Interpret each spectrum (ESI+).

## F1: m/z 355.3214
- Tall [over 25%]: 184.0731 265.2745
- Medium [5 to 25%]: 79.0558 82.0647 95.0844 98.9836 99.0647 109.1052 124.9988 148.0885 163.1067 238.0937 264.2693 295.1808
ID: Low-mass fragments fit 82.0647 C5H8N+. No formula scored well. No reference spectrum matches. tR 539 s.

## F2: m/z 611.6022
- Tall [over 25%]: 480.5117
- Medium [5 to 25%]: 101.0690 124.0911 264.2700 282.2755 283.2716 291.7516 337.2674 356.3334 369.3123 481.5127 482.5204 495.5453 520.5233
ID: No formula scored well. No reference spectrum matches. tR 757 s.

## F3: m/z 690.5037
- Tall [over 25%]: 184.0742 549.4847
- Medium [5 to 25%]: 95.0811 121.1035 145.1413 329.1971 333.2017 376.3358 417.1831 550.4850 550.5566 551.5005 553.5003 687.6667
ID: Best ion formula, uncertain: C37H73NO8P+. Confidence 0.74. tR 557 s.
Peaks: m/z 549.4847 C35H65O4+; m/z 550.4850 C34H64NO4+; m/z 550.5566 C36H72NO2+; m/z 551.5005 C35H67O4+

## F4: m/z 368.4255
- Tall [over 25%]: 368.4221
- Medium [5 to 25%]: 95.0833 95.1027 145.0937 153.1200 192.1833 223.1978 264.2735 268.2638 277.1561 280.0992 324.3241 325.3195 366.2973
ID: Best ion formula, uncertain: C25H54N+. Much of the strong signal is not assigned to this ion. tR 626 s.

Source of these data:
Mass spectrometer: maXis
Run type: blank
Study: WinCF pH Experiments
